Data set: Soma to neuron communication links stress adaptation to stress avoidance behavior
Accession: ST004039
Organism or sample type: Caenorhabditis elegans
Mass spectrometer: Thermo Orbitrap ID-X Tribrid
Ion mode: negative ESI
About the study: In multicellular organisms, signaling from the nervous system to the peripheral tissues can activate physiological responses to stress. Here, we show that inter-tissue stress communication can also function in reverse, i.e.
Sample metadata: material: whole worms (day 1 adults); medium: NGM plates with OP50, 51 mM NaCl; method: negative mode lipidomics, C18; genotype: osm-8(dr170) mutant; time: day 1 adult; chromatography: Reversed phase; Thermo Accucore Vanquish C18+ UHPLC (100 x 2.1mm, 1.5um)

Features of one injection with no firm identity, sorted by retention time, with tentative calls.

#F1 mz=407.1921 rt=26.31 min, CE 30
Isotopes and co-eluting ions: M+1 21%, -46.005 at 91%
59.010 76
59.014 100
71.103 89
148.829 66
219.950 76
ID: Composition C18H31O10-; not identified further. This ion alone may not settle the call.

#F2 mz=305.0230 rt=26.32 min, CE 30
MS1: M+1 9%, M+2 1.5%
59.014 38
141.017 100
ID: Probably not a sample metabolite as such: salt cluster ion, C8H12O8Na3-.

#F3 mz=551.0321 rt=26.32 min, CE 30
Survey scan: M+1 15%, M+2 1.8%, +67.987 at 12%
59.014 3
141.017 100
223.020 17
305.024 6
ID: Probably not a sample metabolite as such: salt cluster ion, C14H21O14Na6-.

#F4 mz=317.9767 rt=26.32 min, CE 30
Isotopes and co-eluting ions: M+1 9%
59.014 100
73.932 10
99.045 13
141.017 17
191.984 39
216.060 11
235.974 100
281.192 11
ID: Probably not a sample metabolite as such: salt cluster ion, C6H11NO8PNaK-. A better scan would help confirm this.

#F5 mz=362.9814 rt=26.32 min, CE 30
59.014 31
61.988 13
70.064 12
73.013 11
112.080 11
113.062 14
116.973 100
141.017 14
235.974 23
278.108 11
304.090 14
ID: Reads as inorganic or metal-containing ion. The spectrum may be mixed.

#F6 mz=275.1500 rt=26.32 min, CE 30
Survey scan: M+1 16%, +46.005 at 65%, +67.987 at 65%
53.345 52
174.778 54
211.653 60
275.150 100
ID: Tentative composition C13H23O6-. A better scan would help confirm this. Some main peaks are unassigned, so the spectrum may be mixed.

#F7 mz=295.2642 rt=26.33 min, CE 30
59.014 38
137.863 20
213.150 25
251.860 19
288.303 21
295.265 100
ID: Tentative composition C19H35O2-. A better scan would help confirm this. The spectrum may be mixed.

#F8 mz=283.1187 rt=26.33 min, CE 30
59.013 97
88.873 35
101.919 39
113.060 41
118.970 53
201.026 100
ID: Tentative composition C14H19O6-. This ion alone may not settle the call. The spectrum may be mixed.

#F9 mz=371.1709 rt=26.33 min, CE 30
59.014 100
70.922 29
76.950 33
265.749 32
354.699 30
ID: Tentative composition C18H27O8-. A better scan would help confirm this. The spectrum may be mixed.

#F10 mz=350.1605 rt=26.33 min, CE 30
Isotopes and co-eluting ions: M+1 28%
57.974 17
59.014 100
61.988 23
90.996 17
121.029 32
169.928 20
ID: Tentative composition C18H24NO6-.
Assigned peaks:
  59.014: C2H3O2-
  121.029: C7H5O2-

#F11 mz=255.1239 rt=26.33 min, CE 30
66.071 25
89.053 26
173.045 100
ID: Tentative composition C13H19O5-. A better scan would help confirm this. The spectrum may be mixed.
Assigned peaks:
  173.045: C7H9O5- (loss of C6H10)

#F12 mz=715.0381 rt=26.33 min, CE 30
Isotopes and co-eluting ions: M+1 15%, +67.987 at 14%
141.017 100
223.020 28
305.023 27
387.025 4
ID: Probably not a sample metabolite as such: salt cluster ion, C18H27O18Na8-.

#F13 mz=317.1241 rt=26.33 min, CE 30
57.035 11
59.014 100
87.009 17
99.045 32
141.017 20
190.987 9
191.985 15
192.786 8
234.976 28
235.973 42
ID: Composition C14H21O8-; not identified further. A better scan would help confirm this. The spectrum may be mixed.
Assigned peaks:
  57.035: C3H5O-
  59.014: C2H3O2-
  87.009: C3H3O3-
  99.045: C5H7O2-

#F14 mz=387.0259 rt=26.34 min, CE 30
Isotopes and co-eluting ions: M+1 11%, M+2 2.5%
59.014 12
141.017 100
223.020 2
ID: Probably not a sample metabolite as such: salt cluster ion, C10H15O10Na4-.

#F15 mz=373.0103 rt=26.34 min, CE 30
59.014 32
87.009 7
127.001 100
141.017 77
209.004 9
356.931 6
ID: No confident formula. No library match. The spectrum may be mixed.

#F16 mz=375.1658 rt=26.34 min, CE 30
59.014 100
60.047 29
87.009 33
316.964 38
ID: Tentative composition C17H27O9-. The spectrum may be mixed.
Assigned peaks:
  59.014: C2H3O2-
  87.009: C3H3O3-
